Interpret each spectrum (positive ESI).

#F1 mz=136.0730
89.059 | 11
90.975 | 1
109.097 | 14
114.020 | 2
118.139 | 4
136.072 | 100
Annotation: Low-mass fragments fit 89.059 C4H9O2+. Often a marker: 89.059 (polyethylene glycol unit); isomers are possible. No confident formula. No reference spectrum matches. RT 1.4 min.

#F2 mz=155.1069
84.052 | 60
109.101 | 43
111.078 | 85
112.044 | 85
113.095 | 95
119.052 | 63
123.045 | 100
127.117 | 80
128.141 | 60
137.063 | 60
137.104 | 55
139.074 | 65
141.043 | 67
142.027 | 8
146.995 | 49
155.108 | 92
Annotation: Best ion formula, uncertain: C9H15O2+. This scan alone may not settle the call. Some main peaks are unassigned, so the spectrum may be mixed. RT 1.9 min.

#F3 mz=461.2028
115.039 | 59 <C5H7O3+>
131.046 | 25
133.049 | 30 <C5H9O4+>
149.060 | 73 <C9H9O2+>
151.078 | 26 <C9H11O2+>
177.122 | 41
181.051 | 32 <C9H9O4+>
191.108 | 72 <C12H15O2+>
199.112 | 39 <C14H15O+>
209.089 | 25
209.119 | 30 <C12H17O3+>
221.082 | 32 <C12H13O4+>
233.081 | 36 <C13H13O4+>
233.120 | 55 <C14H17O3+>
237.119 | 28
240.021 | 27
247.138 | 36
249.145 | 25
263.128 | 55 <C15H19O4+>
265.143 | 100 <C15H21O4+>
266.150 | 30
275.098 | 26 <C8H19O10+>
295.100 | 33
297.112 | 29 <C18H17O4+>
406.191 | 27
442.210 | 39
459.157 | 25
459.279 | 41
Annotation: Ion C21H33O11+, likely [M+H]+ of C21H32O11; structure open. This scan alone may not settle the call. (p = 0.74). RT 2.6 min.

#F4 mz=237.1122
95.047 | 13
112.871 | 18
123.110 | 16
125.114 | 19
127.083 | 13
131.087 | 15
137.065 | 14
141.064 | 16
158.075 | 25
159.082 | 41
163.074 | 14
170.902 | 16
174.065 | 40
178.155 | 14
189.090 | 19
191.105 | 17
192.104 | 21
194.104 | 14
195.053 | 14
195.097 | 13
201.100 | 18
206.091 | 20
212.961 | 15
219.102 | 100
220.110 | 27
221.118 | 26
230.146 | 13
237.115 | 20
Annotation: Neutral losses: H2O to 219.102, CH2O2 to 191.105. No confident formula. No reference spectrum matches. RT 2.8 min.

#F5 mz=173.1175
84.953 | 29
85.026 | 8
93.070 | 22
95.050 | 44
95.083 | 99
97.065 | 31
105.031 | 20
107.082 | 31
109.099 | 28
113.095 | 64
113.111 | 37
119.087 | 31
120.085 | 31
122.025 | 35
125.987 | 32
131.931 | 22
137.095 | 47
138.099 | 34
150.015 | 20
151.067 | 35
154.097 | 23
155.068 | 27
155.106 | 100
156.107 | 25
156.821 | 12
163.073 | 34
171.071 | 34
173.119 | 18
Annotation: The ion is C9H17O3+. Some main peaks are unassigned, so the spectrum may be mixed. RT 3.6 min.

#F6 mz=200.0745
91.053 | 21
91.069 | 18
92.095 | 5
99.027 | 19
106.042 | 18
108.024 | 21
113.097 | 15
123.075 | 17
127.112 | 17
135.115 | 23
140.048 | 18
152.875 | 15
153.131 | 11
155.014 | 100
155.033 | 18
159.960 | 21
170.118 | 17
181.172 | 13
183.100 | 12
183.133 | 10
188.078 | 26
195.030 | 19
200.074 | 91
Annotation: The ion is C9H14NO2S+. This scan alone may not settle the call. Some main peaks are unassigned, so the spectrum may be mixed. RT 3.9 min.

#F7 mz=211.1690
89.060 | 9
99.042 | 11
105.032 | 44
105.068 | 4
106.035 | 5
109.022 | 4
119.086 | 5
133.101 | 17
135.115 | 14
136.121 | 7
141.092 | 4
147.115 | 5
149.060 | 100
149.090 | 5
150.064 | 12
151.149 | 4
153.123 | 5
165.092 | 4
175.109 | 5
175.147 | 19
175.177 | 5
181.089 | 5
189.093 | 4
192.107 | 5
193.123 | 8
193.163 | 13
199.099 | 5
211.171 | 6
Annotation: The ion is C13H23O2+. This scan alone may not settle the call. Some main peaks are unassigned, so the spectrum may be mixed. RT 4.0 min.

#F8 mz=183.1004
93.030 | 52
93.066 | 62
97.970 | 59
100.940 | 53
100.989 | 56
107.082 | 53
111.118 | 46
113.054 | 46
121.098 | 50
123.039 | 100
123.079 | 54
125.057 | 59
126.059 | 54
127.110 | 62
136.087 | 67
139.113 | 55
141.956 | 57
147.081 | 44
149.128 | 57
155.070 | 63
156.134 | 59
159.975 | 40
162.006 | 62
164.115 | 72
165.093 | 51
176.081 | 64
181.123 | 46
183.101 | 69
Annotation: Neutral losses: C2H4 to 155.070, C2H4O2 to 123.079. Low-mass fragments fit 111.118 C8H15+. No confident formula. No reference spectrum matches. RT 4.0 min.

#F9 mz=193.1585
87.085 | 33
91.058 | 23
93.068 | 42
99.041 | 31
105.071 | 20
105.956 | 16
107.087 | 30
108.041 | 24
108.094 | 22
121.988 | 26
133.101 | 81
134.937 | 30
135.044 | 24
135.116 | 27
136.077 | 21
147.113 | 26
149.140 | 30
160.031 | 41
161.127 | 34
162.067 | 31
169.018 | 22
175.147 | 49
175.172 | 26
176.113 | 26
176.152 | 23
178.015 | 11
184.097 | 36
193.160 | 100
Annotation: The ion is C13H21O+. This scan alone may not settle the call. Some main peaks are unassigned, so the spectrum may be mixed. RT 4.0 min.

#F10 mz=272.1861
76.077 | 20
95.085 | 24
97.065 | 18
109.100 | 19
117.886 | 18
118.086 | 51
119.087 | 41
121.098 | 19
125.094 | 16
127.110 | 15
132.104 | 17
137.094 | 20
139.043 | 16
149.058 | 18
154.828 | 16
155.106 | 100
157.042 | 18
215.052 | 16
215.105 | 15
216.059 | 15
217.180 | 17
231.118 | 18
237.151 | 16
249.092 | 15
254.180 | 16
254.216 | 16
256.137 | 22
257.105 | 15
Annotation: Neutral losses: H2O + NH3 to 237.151. Low-mass fragments fit 132.104 C6H14NO2+, 118.086 C5H12NO2+, 76.077 C3H10NO+. No confident formula. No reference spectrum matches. RT 4.2 min.

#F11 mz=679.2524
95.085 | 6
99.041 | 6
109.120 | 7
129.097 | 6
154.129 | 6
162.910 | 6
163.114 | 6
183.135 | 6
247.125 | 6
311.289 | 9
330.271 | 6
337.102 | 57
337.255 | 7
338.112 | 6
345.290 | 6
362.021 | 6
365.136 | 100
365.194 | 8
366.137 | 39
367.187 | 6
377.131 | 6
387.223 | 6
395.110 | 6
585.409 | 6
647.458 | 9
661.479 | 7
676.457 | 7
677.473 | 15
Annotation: No confident formula. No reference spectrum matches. RT 7.6 min.

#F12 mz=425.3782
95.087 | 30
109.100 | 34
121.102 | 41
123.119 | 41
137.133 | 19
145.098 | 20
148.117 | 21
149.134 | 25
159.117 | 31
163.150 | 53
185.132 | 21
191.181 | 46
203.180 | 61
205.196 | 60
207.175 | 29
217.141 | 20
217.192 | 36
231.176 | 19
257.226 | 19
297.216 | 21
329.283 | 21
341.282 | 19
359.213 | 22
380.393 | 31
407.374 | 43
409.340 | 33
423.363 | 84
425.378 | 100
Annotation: Ion C30H49O+, likely [M+H]+ of C30H48O; structure open. RT 8.4 min.

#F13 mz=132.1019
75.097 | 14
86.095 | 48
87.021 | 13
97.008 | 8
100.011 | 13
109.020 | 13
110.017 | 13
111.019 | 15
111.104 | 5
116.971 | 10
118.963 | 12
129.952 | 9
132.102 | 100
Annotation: The ion is C6H14NO2+. This scan alone may not settle the call. RT 8.6 min.

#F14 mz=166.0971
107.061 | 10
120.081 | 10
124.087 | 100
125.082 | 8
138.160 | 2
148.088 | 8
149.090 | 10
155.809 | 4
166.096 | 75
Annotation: Neutral losses: C2H2O to 124.087. Formula candidates: C8H12N3O+ (67% of fragment height). Top candidate: [M+H]+ of C8H11N3O. If C8H12N3O+: main product ions: 148.088 C8H10N3+, 124.087 C6H10N3+, 107.061 C6H7N2+. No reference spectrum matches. RT 9.0 min.

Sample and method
Organism: Homo sapiens
Instrument: maXis
Preparation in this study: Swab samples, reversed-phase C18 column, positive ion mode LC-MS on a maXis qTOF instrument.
Material: swab, eye
Method: C18 column, positive mode, maXis
Title: Surferbiome Morocco
